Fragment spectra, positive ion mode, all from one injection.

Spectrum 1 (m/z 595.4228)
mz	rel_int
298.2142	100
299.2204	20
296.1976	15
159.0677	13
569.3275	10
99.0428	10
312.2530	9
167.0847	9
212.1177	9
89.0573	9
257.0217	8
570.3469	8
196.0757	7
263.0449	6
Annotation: Tentative composition C40H55N2O2+. This ion alone may not settle the call. Estimated probability 0.70. RT = 292 s.
Assigned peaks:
- 298.2142: C20H28NO+
- 296.1976: C20H26NO+
- 196.0757: C13H10NO+
- 167.0847: C13H11+
- 99.0428: C5H7O2+

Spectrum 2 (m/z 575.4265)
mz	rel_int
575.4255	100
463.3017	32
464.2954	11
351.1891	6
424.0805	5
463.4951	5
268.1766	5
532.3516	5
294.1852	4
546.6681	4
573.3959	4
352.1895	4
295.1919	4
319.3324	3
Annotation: Ion C33H60NaO6+, likely [M+Na]+ of C33H60O6; structure open. A better scan would help confirm this. Estimated probability 0.71. RT = 483 s.
Assigned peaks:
- 575.4255: precursor
- 463.3017: C25H44NaO6+
- 295.1919: C17H27O4+
Chance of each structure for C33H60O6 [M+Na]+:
- tris(2-ethylhexyl) cyclohexane-1,2,4-tricarboxylate, CCCCC(CC)COC(=O)C1CCC(C(=O)OCC(CC)CCCC)C(C(=O)OCC(CC)CCCC)C1: 0.19
- tris(2-ethylhexyl) cyclohexane-1,3,5-tricarboxylate, CCCCC(CC)COC(=O)C1CC(C(=O)OCC(CC)CCCC)CC(C(=O)OCC(CC)CCCC)C1: 0.06
- something else: 0.75

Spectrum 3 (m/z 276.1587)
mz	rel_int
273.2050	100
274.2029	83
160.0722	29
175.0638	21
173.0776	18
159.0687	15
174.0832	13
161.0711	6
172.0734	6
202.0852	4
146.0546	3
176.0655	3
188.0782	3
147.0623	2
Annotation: Tentative composition C16H22NO3+. Much of the strong signal is not assigned to this ion. RT = 275 s

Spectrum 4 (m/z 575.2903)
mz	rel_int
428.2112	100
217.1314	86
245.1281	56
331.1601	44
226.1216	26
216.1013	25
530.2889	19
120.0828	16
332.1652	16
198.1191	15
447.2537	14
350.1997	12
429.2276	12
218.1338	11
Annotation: Tentative composition C27H39N6O8+. A better scan would help confirm this. Estimated probability 0.67. RT = 137 s.
Assigned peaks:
- 245.1281: C14H17N2O2+
- 226.1216: C15H16NO+
- 216.1013: C13H14NO2+
Chance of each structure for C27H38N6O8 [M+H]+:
- NC(=O)CCC(NC(=O)C1CCCN1C(=O)C1CCCN1C(=O)C(N)Cc1ccccc1)C(=O)NC(CO)C(=O)O: 0.48
- something else: 0.52

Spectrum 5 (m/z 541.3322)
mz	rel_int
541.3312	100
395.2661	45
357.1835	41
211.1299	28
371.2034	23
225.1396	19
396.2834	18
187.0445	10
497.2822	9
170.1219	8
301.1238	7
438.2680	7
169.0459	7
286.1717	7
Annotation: Tentative composition C27H50NaO9+. A better scan would help confirm this. Estimated probability 0.72. RT = 332 s.
Assigned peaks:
- 541.3312: precursor
- 395.2661: C19H39O8+
- 301.1238: C12H22NaO7+
- 211.1299: C10H20NaO3+
- 187.0445: C4H11O8+
- 169.0459: C6H10NaO4+

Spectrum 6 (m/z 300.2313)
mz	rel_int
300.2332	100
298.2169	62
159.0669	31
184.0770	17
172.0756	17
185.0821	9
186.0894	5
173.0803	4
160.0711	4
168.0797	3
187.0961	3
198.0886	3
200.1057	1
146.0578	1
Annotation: Ion formula C20H30NO+; adduct and structure open. RT = 300 s

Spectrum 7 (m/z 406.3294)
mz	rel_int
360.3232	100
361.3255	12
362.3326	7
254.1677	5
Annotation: Tentative composition C25H44NO3+. A better scan would help confirm this. Estimated probability 0.57. RT = 395 s.
Assigned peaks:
- 360.3232: C24H42NO+ loss of CH2O2

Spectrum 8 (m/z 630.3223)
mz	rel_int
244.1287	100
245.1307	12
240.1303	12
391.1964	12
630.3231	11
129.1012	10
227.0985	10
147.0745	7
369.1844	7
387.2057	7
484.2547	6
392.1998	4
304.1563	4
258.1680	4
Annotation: Ion C30H44N7O8+, likely [M+H]+ of C30H43N7O8; structure open. A better scan would help confirm this. Estimated probability 0.83. RT = 137 s.
Assigned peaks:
- 630.3231: precursor
- 240.1303: C6H18N5O5+
- 227.0985: C5H15N4O6+
- 129.1012: C6H13N2O+
Chance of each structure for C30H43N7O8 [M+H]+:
- NCCCCC(NC(=O)C1CCC(=O)N1)C(=O)NC(Cc1ccccc1)C(=O)N1CCCC1C(=O)NC(CCC(N)=O)C(=O)O (in silico): 0.15
- something else: 0.85

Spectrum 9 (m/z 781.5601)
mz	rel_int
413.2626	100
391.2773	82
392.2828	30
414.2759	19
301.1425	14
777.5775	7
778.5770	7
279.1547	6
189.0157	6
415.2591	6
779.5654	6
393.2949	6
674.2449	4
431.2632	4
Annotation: Tentative composition C48H77O8+. This ion alone may not settle the call. Much of the strong signal is not assigned to this ion. RT = 429 s

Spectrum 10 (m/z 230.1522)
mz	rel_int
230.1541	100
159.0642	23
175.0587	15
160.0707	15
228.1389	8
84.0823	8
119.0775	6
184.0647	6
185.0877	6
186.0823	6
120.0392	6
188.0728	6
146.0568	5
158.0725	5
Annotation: Ion formula C15H20NO+; adduct and structure open. A better scan would help confirm this. RT = 216 s

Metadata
Sample origin: Pseudomonas aeruginosa
MS platform: microTOF LC
Strain: PA14
Genotype: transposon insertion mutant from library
Extract: ethyl acetate/methanol
Title: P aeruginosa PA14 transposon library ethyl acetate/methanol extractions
